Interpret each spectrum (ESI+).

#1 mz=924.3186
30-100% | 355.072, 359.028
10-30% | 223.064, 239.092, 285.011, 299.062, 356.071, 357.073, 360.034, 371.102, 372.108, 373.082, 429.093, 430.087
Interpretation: Likely siloxane background ion. (p = 0.95). tR 15.1 min.

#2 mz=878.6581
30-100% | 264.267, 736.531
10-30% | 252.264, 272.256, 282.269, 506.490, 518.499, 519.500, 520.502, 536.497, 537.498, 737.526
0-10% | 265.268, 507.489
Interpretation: Likely the lipid Hex2Cer 35:0;O2 (C47H91NO13, [M+H]+). (p = 0.79). tR 12.3 min.
Assigned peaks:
- m/z 264.267 C18H34N+
- m/z 272.256 C16H34NO2+
- m/z 506.490 C33H64NO2+

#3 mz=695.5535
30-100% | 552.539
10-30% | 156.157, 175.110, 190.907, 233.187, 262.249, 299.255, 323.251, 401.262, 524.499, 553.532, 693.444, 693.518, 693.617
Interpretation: Likely inorganic or metal-containing ion. A better scan would help confirm this. (p = 0.77). tR 12.7 min.

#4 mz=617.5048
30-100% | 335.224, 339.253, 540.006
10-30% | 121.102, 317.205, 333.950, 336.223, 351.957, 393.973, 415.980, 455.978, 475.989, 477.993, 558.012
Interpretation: Ion formula probably C39H67O5+. The selected precursor is its M+2 isotope peak. tR 12.2 min.

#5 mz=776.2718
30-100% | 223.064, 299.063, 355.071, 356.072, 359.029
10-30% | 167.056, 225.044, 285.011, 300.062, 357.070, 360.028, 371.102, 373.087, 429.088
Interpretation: Likely siloxane background ion. A better scan would help confirm this. (p = 0.93). tR 13.5 min.

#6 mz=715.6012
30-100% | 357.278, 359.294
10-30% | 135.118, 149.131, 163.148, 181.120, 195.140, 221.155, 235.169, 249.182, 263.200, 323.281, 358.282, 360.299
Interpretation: Ion formula probably C44H79N2O5+. (p = 0.52). tR 13.3 min.
Assigned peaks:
- m/z 135.118 C10H15+
- m/z 149.131 C11H17+
- m/z 163.148 C12H19+
- m/z 181.120 C6H17N2O4+
- m/z 195.140 C12H19O2+
- m/z 221.155 C14H21O2+
- m/z 235.169 C15H23O2+
- m/z 263.200 C17H27O2+

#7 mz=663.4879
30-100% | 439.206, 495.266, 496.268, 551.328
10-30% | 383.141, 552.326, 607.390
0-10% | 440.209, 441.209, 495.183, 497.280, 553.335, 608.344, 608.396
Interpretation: Ion formula probably C36H68N2NaO7+. This ion alone may not settle the call. Much of the strong signal is not assigned to this ion. tR 15.7 min.

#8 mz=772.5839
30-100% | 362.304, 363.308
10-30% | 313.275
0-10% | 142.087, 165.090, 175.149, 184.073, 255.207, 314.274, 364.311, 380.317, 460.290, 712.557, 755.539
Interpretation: C43H83NO8P+; most likely C43H82NO8P as [M+H]+. No structure assigned. (p = 0.73). tR 11.8 min.
Chance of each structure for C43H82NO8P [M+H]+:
- CCCCCC=CCC=CCCCCCCCCCCCC(=O)NCCOP(=O)(O)OCC(O)COC(=O)CCCCCCCCCCCCCCC: 24%
- CCCCCC=CCC=CCCCCCCCCCC(=O)NCCOP(=O)(O)OCC(O)COC(=O)CCCCCCCCCCCCCCCCC: 8%
- CCCCCC=CCC=CCCCCCCCC(=O)NCCOP(=O)(O)OCC(O)COC(=O)CCCCCCCCCCCCCCCCCCC: 6%
- something else: 62%
Assigned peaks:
- m/z 142.087 C7H12NO2+
- m/z 165.090 C10H13O2+
- m/z 175.149 C13H19+
- m/z 184.073 C5H15NO4P+
- m/z 313.275 C19H37O3+
- m/z 362.304 C23H40NO2+
- m/z 380.317 C23H42NO3+
- m/z 712.557 C41H79NO6P+

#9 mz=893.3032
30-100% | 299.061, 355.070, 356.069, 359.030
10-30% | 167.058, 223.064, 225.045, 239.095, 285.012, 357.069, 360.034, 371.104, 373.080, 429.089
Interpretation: Likely siloxane background ion. (p = 0.95). tR 14.3 min.

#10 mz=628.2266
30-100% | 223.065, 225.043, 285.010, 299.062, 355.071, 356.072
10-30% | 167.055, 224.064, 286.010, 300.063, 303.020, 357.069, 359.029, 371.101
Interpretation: Likely siloxane background ion. (p = 0.95). tR 11.4 min.

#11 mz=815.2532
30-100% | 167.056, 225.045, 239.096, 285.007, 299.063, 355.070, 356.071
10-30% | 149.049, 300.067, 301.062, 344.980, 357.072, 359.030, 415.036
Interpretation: Likely siloxane background ion. (p = 0.95). tR 14.3 min.

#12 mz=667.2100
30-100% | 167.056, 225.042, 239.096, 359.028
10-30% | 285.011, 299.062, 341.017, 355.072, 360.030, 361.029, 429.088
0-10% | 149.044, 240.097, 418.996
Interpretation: Likely siloxane background ion. (p = 0.95). tR 12.6 min.

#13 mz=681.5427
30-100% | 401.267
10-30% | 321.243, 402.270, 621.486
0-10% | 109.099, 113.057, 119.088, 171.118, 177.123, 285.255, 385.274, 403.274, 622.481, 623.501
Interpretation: Ion formula probably C44H73O5+. A better scan would help confirm this. (p = 0.79). tR 14.8 min.
Assigned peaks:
- m/z 109.099 C8H13+
- m/z 171.118 C13H15+
- m/z 285.255 C21H33+
- m/z 321.243 C20H33O3+
- m/z 385.274 C25H37O3+
- m/z 401.267 C25H37O4+
- m/z 621.486 C41H65O4+
- m/z 623.501 C41H67O4+

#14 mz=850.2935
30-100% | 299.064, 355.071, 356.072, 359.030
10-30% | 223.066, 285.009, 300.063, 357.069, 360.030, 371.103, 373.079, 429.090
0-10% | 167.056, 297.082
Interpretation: Likely siloxane background ion. (p = 0.95). tR 14.3 min.

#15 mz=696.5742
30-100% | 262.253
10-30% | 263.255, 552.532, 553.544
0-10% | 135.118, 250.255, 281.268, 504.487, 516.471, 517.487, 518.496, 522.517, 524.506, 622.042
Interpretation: A weak lead: HexCer 35:1;O2, C41H79NO8, [M+H-H2O]+. A better scan would help confirm this. (p = 0.60). tR 12.3 min.
Assigned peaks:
- m/z 135.118 C10H15+
- m/z 250.255 C17H32N+
- m/z 262.253 C18H32N+
- m/z 517.487 C31H65O5+
- m/z 518.496 C34H64NO2+
- m/z 524.506 C33H66NO3+
- m/z 552.532 C35H70NO3+

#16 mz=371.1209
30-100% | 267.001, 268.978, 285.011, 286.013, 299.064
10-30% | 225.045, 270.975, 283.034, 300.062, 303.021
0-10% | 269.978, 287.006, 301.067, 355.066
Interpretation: Likely siloxane background ion. (p = 0.95). tR 11.4 min.

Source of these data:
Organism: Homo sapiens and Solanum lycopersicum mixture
MS platform: maXis
Run details: extract: 70/30 methanol/water, SPE Oasis HLB; material: mixture of human serum (NIST SRM 1950), human fecal extracts and tomato seedling extract; serum percent: 0
Title: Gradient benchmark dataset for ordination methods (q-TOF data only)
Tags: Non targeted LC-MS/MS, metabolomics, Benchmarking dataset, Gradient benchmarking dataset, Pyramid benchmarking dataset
